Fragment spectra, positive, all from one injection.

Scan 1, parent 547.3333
m/z: 87.0440; height: 12; ion: C4H7O2+
m/z: 89.0597; height: 100; ion: C4H9O2+
m/z: 90.0630; height: 6
m/z: 103.0390; height: 7; ion: C4H7O3+
m/z: 133.0861; height: 64; ion: C6H13O3+
m/z: 177.1121; height: 9; ion: C8H17O4+
Best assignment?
Likely dodecaethylene glycol, OCCOCCOCCOCCOCCOCCOCCOCCOCCOCCOCCOCCO (C24H50O13, [M+H]+). Class: Organooxygen compounds. Estimated probability 0.83. Retention 164 s.
Candidates for C24H50O13 [M+H]+, with the chance of each: 0.83 dodecaethylene glycol, OCCOCCOCCOCCOCCOCCOCCOCCOCCOCCOCCOCCO; 0.17 other

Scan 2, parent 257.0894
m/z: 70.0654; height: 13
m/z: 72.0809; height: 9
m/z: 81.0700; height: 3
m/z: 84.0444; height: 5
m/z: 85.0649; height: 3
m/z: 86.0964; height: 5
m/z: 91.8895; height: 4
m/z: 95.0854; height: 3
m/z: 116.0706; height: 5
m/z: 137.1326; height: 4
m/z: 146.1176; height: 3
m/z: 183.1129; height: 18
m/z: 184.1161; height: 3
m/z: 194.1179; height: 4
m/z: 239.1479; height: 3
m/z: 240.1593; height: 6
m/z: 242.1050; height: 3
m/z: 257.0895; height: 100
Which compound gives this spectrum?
Ion formula C12H14N2NaO3+; adduct and structure open. Another ion of the same compound would help confirm this. Retention 166 s.

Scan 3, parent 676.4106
m/z: 69.0338; height: 14; ion: C4H5O+
m/z: 83.0491; height: 8; ion: C5H7O+
m/z: 87.0440; height: 35; ion: C4H7O2+
m/z: 89.0597; height: 100; ion: C4H9O2+
m/z: 91.8886; height: 13
m/z: 99.0440; height: 19; ion: C5H7O2+
m/z: 111.0442; height: 14; ion: C6H7O2+
m/z: 117.0911; height: 8; ion: C6H13O2+
m/z: 125.0598; height: 7; ion: C7H9O2+
m/z: 131.0705; height: 7; ion: C6H11O3+
m/z: 133.0860; height: 46; ion: C6H13O3+
m/z: 141.1135; height: 6
m/z: 155.0705; height: 7; ion: C8H11O3+
m/z: 303.7925; height: 6
m/z: 312.8688; height: 6
m/z: 331.1383; height: 7; ion: C15H23O8+
m/z: 527.4974; height: 6
m/z: 636.9951; height: 7
Which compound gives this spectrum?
Best ion formula, uncertain: C30H62NO15+. Estimated probability 0.59. Retention 168 s.
Candidates for C30H58O15 [M+NH4]+, with the chance of each: 0.12 CCOCCOCCOCCOCCOCCOC1COC2C(OCCOCCOCCOCCOCCOCCO)COC12 (in silico); 0.88 other

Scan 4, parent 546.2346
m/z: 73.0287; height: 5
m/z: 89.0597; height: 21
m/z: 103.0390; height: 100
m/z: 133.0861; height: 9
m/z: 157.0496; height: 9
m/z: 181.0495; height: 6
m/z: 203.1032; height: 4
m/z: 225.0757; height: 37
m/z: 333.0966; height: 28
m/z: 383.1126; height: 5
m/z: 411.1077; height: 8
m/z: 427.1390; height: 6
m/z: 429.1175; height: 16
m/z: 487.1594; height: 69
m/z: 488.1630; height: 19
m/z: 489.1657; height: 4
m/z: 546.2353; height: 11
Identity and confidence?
Fragments with one fitting formula: 157.0496 C7H9O4+, 133.0861 C6H13O3+, 103.0390 C4H7O3+, 89.0597 C4H9O2+. Formula candidates: C28H36NO10+ 0.18. Retention 170 s.

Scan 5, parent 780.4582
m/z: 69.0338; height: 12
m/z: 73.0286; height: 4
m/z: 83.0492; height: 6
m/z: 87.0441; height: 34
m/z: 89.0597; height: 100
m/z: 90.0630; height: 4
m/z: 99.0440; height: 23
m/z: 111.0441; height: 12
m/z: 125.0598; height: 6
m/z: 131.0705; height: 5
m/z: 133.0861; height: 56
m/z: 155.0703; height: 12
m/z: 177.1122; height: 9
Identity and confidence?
Fragments with one fitting formula: 155.0703 C8H11O3+, 133.0861 C6H13O3+, 131.0705 C6H11O3+, 125.0598 C7H9O2+, 111.0441 C6H7O2+, 99.0440 C5H7O2+, 89.0597 C4H9O2+, 87.0441 C4H7O2+, 83.0492 C5H7O+, 69.0338 C4H5O+. Retention 175 s.

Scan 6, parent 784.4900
m/z: 87.0441; height: 23; ion: C4H7O2+
m/z: 89.0597; height: 100; ion: C4H9O2+
m/z: 90.0630; height: 5
m/z: 131.0706; height: 6; ion: C6H11O3+
m/z: 133.0862; height: 50; ion: C6H13O3+
m/z: 177.1124; height: 8; ion: C8H17O4+
Which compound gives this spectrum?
Likely HO-PEG17-OH, OCCOCCOCCOCCOCCOCCOCCOCCOCCOCCOCCOCCOCCOCCOCCOCCOCCO (C34H70O18, [M+NH4]+). Class: Organooxygen compounds. Estimated probability 0.85. Retention 179 s.
Candidates for C34H70O18 [M+NH4]+, with the chance of each: 0.85 HO-PEG17-OH, OCCOCCOCCOCCOCCOCCOCCOCCOCCOCCOCCOCCOCCOCCOCCOCCOCCO; 0.15 other

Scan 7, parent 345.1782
m/z: 91.8888; height: 5
m/z: 178.0837; height: 8; ion: C8H13NNaO2+
m/z: 190.0840; height: 25; ion: C9H13NNaO2+
m/z: 202.0840; height: 10; ion: C10H13NNaO2+
m/z: 327.1676; height: 100; ion: C17H24N2NaO3+
m/z: 328.1708; height: 23
m/z: 345.1783; height: 68; ion: precursor
What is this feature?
Best ion formula, uncertain: C17H26N2NaO4+. Another ion of the same compound would help confirm this. Estimated probability 0.89. Retention 187 s.

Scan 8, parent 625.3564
m/z: 55.0547; height: 11; ion: C4H7+
m/z: 83.0856; height: 11; ion: C6H11+
m/z: 87.0441; height: 25; ion: C4H7O2+
m/z: 89.0597; height: 78
m/z: 126.0915; height: 10; ion: C7H12NO+
m/z: 133.0861; height: 38
m/z: 180.1019; height: 9; ion: C10H14NO2+
m/z: 231.1128; height: 10; ion: C13H15N2O2+
m/z: 285.1599; height: 11; ion: C17H21N2O2+
m/z: 301.1545; height: 33; ion: C17H21N2O3+
m/z: 329.1490; height: 14; ion: C18H21N2O4+
m/z: 343.1649; height: 31; ion: C19H23N2O4+
m/z: 344.1728; height: 100; ion: C19H24N2O4+•
m/z: 345.1760; height: 20
m/z: 468.2490; height: 51; ion: C26H34N3O5+
m/z: 469.2528; height: 15
m/z: 593.3332; height: 24; ion: C33H45N4O6+
m/z: 594.3352; height: 10
Identity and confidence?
Ion C34H49N4O7+, likely [M+H]+ of C34H48N4O7; structure open. A better scan would help confirm this. Estimated probability 0.82. Retention 202 s.

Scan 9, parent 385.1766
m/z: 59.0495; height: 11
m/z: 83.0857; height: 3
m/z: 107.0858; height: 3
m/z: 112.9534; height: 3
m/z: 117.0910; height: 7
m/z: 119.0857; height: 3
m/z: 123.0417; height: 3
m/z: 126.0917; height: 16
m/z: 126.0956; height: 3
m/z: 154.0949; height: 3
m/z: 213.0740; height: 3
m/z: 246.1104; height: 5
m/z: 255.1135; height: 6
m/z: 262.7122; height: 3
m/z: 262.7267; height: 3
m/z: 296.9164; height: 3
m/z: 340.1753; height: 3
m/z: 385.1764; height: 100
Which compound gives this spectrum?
Tentatively Quetiapine, OCCOCCN1CCN(C2=Nc3ccccc3Sc3ccccc32)CC1 or a related isomer (C21H25N3O2S, [M+H]+). The selected precursor is its M+1 isotope peak. Estimated probability 0.51. Retention 205 s.

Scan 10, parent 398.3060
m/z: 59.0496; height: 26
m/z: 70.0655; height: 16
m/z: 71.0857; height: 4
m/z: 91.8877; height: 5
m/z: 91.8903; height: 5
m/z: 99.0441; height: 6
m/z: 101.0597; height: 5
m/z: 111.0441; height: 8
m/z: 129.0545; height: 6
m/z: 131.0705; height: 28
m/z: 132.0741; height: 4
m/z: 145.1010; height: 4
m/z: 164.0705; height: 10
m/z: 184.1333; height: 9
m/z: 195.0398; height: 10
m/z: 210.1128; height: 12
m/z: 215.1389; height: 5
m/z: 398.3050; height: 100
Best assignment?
Fragments with one fitting formula: 145.1010 C11H13+, 131.0705 C6H11O3+, 129.0545 C6H9O3+, 111.0441 C6H7O2+, 101.0597 C5H9O2+, 99.0441 C5H7O2+, 71.0857 C5H11+, 70.0655 C4H8N+, 59.0496 C3H7O+. Retention 208 s.

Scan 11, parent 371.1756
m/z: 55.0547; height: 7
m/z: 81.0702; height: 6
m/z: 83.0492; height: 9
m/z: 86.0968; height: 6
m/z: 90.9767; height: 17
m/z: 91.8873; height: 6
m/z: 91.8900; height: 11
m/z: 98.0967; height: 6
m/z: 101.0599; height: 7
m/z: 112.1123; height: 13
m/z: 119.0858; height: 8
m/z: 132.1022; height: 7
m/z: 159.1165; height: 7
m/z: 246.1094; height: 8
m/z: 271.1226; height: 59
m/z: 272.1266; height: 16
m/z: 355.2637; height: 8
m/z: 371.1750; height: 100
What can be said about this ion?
Fragments with one fitting formula: 159.1165 C12H15+, 132.1022 C6H14NO2+, 119.0858 C9H11+, 112.1123 C7H14N+, 101.0599 C5H9O2+, 98.0967 C6H12N+, 86.0968 C5H12N+, 83.0492 C5H7O+, 81.0702 C6H9+, 55.0547 C4H7+. Formula candidates: C24H23N2O2+ 0.15. Retention 209 s.

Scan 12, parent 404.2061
m/z: 55.0547; height: 7; ion: C4H7+
m/z: 62.0605; height: 14; ion: C2H8NO+
m/z: 81.0702; height: 14; ion: C6H9+
m/z: 86.0966; height: 8; ion: C5H12N+
m/z: 97.0648; height: 8; ion: C6H9O+
m/z: 107.0857; height: 9; ion: C8H11+
m/z: 125.0599; height: 8; ion: C7H9O2+
m/z: 126.0912; height: 8; ion: C7H12NO+
m/z: 146.0967; height: 16; ion: C10H12N+
m/z: 173.1323; height: 9; ion: C13H17+
m/z: 193.0863; height: 100; ion: C11H13O3+
m/z: 194.0895; height: 9
m/z: 210.1127; height: 11; ion: C11H16NO3+
m/z: 232.0949; height: 7
m/z: 245.1655; height: 17
m/z: 262.1070; height: 7; ion: C14H16NO4+
m/z: 278.1028; height: 8; ion: C14H16NO5+
m/z: 387.2538; height: 12
Best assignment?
Ion C22H30NO6+, likely [M+H]+ of C22H29NO6; structure open. Estimated probability 0.77. Retention 211 s.

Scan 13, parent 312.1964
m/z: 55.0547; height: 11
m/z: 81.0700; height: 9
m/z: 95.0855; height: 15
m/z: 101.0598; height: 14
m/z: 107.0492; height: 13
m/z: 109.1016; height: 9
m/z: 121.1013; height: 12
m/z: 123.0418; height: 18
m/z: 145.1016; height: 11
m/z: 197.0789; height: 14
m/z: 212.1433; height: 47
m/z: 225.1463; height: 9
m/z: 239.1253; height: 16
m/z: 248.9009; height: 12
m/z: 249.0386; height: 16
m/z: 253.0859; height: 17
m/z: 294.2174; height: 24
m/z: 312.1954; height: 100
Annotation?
Fragments with one fitting formula: 145.1016 C11H13+, 121.1013 C9H13+, 109.1016 C8H13+, 107.0492 C7H7O+, 101.0598 C5H9O2+, 95.0855 C7H11+, 81.0700 C6H9+, 55.0547 C4H7+. Retention 212 s.

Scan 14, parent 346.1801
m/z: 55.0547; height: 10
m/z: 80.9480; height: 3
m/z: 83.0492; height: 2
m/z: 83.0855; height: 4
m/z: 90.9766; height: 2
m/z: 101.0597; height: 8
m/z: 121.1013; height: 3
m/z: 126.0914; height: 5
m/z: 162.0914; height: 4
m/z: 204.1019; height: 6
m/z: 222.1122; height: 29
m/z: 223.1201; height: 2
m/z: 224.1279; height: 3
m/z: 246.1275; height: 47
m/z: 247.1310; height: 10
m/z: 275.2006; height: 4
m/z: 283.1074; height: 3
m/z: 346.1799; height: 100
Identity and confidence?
Fragments with one fitting formula: 126.0914 C7H12NO+, 121.1013 C9H13+, 101.0597 C5H9O2+, 83.0855 C6H11+, 55.0547 C4H7+. Retention 213 s.

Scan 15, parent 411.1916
m/z: 107.0492; height: 11; ion: C7H7O+
m/z: 121.0284; height: 10; ion: C7H5O2+
m/z: 138.0918; height: 5; ion: C8H12NO+
m/z: 214.1231; height: 5; ion: C14H16NO+
m/z: 224.1279; height: 19; ion: C12H18NO3+
m/z: 242.1177; height: 8; ion: C15H16NO2+
m/z: 244.1203; height: 7
m/z: 245.1283; height: 34; ion: C14H17N2O2+
m/z: 246.1320; height: 5
m/z: 259.1442; height: 6; ion: C15H19N2O2+
m/z: 286.1312; height: 8
m/z: 287.1388; height: 100; ion: C16H19N2O3+
m/z: 288.1421; height: 19
m/z: 305.1493; height: 75; ion: C16H21N2O4+
m/z: 306.1529; height: 17
Annotation?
Best ion formula, uncertain: C23H27N2O5+. A better scan would help confirm this. Estimated probability 0.65. Retention 214 s.

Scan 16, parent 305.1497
m/z: 83.0856; height: 11; ion: C6H11+
m/z: 90.9766; height: 44
m/z: 97.0648; height: 8; ion: C6H9O+
m/z: 122.0965; height: 34; ion: C8H12N+
m/z: 124.0757; height: 10; ion: C7H10NO+
m/z: 126.0914; height: 13; ion: C7H12NO+
m/z: 138.0915; height: 10; ion: C8H12NO+
m/z: 150.0915; height: 16; ion: C9H12NO+
m/z: 164.1069; height: 8; ion: C10H14NO+
m/z: 180.1019; height: 100; ion: C10H14NO2+
m/z: 181.1053; height: 13
m/z: 182.1177; height: 77; ion: C10H16NO2+
m/z: 244.1203; height: 14; ion: C14H16N2O2+•
m/z: 245.1285; height: 25; ion: C14H17N2O2+
m/z: 246.1318; height: 9
m/z: 247.1799; height: 18
m/z: 259.1437; height: 41; ion: C15H19N2O2+
m/z: 287.1387; height: 39; ion: C16H19N2O3+
Annotation?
Ion C16H21N2O4+, likely [M+H]+ of C16H20N2O4; structure open. Estimated probability 0.83. Retention 217 s.

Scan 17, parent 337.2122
m/z: 55.0548; height: 14; ion: C4H7+
m/z: 83.0856; height: 36; ion: C6H11+
m/z: 95.0855; height: 8; ion: C7H11+
m/z: 109.1015; height: 4; ion: C8H13+
m/z: 124.0759; height: 4; ion: C7H10NO+
m/z: 125.0966; height: 4; ion: C8H13O+
m/z: 126.0915; height: 100; ion: C7H12NO+
m/z: 127.0950; height: 8
m/z: 137.0962; height: 5; ion: C9H13O+
m/z: 138.0919; height: 6; ion: C8H12NO+
m/z: 147.1171; height: 5; ion: C11H15+
m/z: 152.0710; height: 5; ion: C8H10NO2+
m/z: 166.0863; height: 59; ion: C9H12NO2+
m/z: 167.0899; height: 7
m/z: 212.1286; height: 14; ion: C11H18NO3+
m/z: 291.1702; height: 60; ion: C16H23N2O3+
m/z: 292.1737; height: 16
m/z: 326.7307; height: 4
What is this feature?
Best ion formula, uncertain: C18H29N2O4+. Estimated probability 0.57. Retention 218 s.

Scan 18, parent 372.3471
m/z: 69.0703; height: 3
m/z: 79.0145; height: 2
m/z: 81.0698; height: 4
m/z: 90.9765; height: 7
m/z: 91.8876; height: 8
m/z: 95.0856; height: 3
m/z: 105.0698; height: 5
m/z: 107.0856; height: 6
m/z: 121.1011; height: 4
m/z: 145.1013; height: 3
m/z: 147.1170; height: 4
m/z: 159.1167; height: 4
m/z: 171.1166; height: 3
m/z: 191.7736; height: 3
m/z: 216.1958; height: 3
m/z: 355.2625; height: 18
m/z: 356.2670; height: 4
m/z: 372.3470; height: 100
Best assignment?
Fragments with one fitting formula: 171.1166 C13H15+, 159.1167 C12H15+, 147.1170 C11H15+, 145.1013 C11H13+, 121.1011 C9H13+, 107.0856 C8H11+, 105.0698 C8H9+, 95.0856 C7H11+, 81.0698 C6H9+, 69.0703 C5H9+. Retention 218 s.

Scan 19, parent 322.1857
m/z: 55.0547; height: 9; ion: C4H7+
m/z: 81.0699; height: 12; ion: C6H9+
m/z: 86.0965; height: 56
m/z: 95.0856; height: 9; ion: C7H11+
m/z: 99.0440; height: 9; ion: C5H7O2+
m/z: 108.0808; height: 28
m/z: 111.0806; height: 9; ion: C7H11O+
m/z: 121.1013; height: 13; ion: C9H13+
m/z: 138.0918; height: 9
m/z: 152.0706; height: 14; ion: C8H10NO2+
m/z: 157.0495; height: 14; ion: C7H9O4+
m/z: 166.0861; height: 14; ion: C9H12NO2+
m/z: 168.1019; height: 50; ion: C9H14NO2+
m/z: 180.1021; height: 45
m/z: 196.0976; height: 15
m/z: 278.1748; height: 100
m/z: 279.1781; height: 9
m/z: 305.1863; height: 9
Annotation?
Best ion formula, uncertain: C14H28NO7+. A better scan would help confirm this. Estimated probability 0.84. Retention 219 s.

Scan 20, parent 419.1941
m/z: 81.0699; height: 10; ion: C6H9+
m/z: 86.0964; height: 9; ion: C5H12N+
m/z: 89.0596; height: 9
m/z: 90.9765; height: 17
m/z: 95.0854; height: 8; ion: C7H11+
m/z: 109.1013; height: 11; ion: C8H13+
m/z: 119.0862; height: 8; ion: C9H11+
m/z: 120.0809; height: 13; ion: C8H10N+
m/z: 135.1170; height: 9; ion: C10H15+
m/z: 145.1014; height: 8; ion: C11H13+
m/z: 147.0655; height: 8; ion: C6H11O4+
m/z: 188.0682; height: 12; ion: C9H11NNaO2+
m/z: 247.1135; height: 8
m/z: 275.1998; height: 8
m/z: 294.1096; height: 49; ion: C16H17NNaO3+
m/z: 295.1147; height: 8
m/z: 383.2927; height: 8
m/z: 419.1932; height: 100; ion: precursor
Annotation?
Best ion formula, uncertain: C23H28N2NaO4+. Estimated probability 0.57. Retention 224 s.

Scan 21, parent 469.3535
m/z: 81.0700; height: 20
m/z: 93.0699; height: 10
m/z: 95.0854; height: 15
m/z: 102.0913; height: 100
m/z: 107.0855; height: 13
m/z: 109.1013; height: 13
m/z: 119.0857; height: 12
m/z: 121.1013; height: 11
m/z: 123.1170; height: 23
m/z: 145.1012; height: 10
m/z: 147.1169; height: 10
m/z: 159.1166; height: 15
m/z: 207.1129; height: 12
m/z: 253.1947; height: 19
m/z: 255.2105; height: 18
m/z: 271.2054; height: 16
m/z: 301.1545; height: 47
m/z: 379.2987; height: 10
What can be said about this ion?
Fragments with one fitting formula: 159.1166 C12H15+, 147.1169 C11H15+, 145.1012 C11H13+, 123.1170 C9H15+, 121.1013 C9H13+, 119.0857 C9H11+, 109.1013 C8H13+, 107.0855 C8H11+, 102.0913 C5H12NO+, 95.0854 C7H11+, 93.0699 C7H9+, 81.0700 C6H9+. Retention 226 s.

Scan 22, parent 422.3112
m/z: 67.0545; height: 45; ion: C5H7+
m/z: 71.0857; height: 37; ion: C5H11+
m/z: 81.0699; height: 74; ion: C6H9+
m/z: 93.0698; height: 30; ion: C7H9+
m/z: 99.0804; height: 45; ion: C6H11O+
m/z: 109.1012; height: 43; ion: C8H13+
m/z: 123.1169; height: 42; ion: C9H15+
m/z: 125.0962; height: 40; ion: C8H13O+
m/z: 151.1118; height: 30; ion: C10H15O+
m/z: 155.1067; height: 41; ion: C9H15O2+
m/z: 161.1321; height: 32; ion: C12H17+
m/z: 173.1172; height: 83; ion: C9H17O3+
m/z: 177.1275; height: 39; ion: C12H17O+
m/z: 189.1123; height: 49; ion: C9H17O4+
m/z: 195.1382; height: 60; ion: C12H19O2+
m/z: 277.2160; height: 100; ion: C18H29O2+
m/z: 295.2262; height: 30; ion: C18H31O3+
m/z: 299.1387; height: 61
What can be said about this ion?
Likely the lipid MG 18:1;O3 (C21H40O7, [M+NH4]+). Estimated probability 0.84. Retention 227 s.

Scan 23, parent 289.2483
m/z: 90.9766; height: 15
m/z: 163.1480; height: 7; ion: C12H19+
m/z: 180.1748; height: 12; ion: C12H22N+
m/z: 200.1649; height: 6; ion: C11H22NO2+
m/z: 208.1696; height: 6; ion: C13H22NO+
m/z: 220.9340; height: 4
m/z: 226.1800; height: 100; ion: C13H24NO2+
m/z: 227.1834; height: 13
m/z: 244.1906; height: 6; ion: C13H26NO3+
Annotation?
Best ion formula, uncertain: C15H33N2O3+. Estimated probability 0.61. Retention 229 s.

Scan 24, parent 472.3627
m/z: 81.0700; height: 26; ion: C6H9+
m/z: 95.0856; height: 11; ion: C7H11+
m/z: 102.0914; height: 81
m/z: 103.0947; height: 14
m/z: 107.0855; height: 13; ion: C8H11+
m/z: 123.1168; height: 21; ion: C9H15+
m/z: 135.1172; height: 10; ion: C10H15+
m/z: 145.0860; height: 36; ion: C7H13O3+
m/z: 147.1171; height: 10; ion: C11H15+
m/z: 159.1167; height: 14; ion: C12H15+
m/z: 227.1789; height: 12; ion: C17H23+
m/z: 253.1945; height: 19; ion: C19H25+
m/z: 365.2841; height: 11
m/z: 383.2945; height: 15; ion: C26H39O2+
m/z: 401.3046; height: 100; ion: C26H41O3+
m/z: 402.3080; height: 28
m/z: 419.3154; height: 34; ion: C26H43O4+
m/z: 420.3194; height: 10
Best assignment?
Best ion formula, uncertain: C26H50NO6+. Class: Steroids and steroid derivatives. Estimated probability 0.88. Retention 230 s.

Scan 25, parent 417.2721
m/z: 69.0701; height: 9; ion: C5H9+
m/z: 81.0700; height: 9; ion: C6H9+
m/z: 91.8885; height: 9
m/z: 93.0700; height: 11; ion: C7H9+
m/z: 95.0855; height: 17; ion: C7H11+
m/z: 107.0491; height: 100; ion: C7H7O+
m/z: 107.0855; height: 12; ion: C8H11+
m/z: 109.1012; height: 10; ion: C8H13+
m/z: 119.0492; height: 45; ion: C8H7O+
m/z: 121.1012; height: 13; ion: C9H13+
m/z: 123.0803; height: 8; ion: C8H11O+
m/z: 133.1013; height: 10; ion: C10H13+
m/z: 145.1013; height: 10; ion: C11H13+
m/z: 147.1171; height: 9; ion: C11H15+
m/z: 157.1012; height: 8; ion: C12H13+
m/z: 206.0815; height: 12; ion: C11H12NO3+
m/z: 312.1223; height: 10
m/z: 417.2720; height: 92; ion: precursor
What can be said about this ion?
Ion C22H38N2NaO4+, likely [M+Na]+ of C22H38N2O4; structure open. Another ion of the same compound would help confirm this. Estimated probability 0.76. Retention 231 s.

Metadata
Organism or sample type: Homo sapiens
MS platform: Q Exactive
This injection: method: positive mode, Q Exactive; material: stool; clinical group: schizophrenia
Dataset: Schizophrenia and aging study
Tags: Metabolomics, Stool, LC/MS
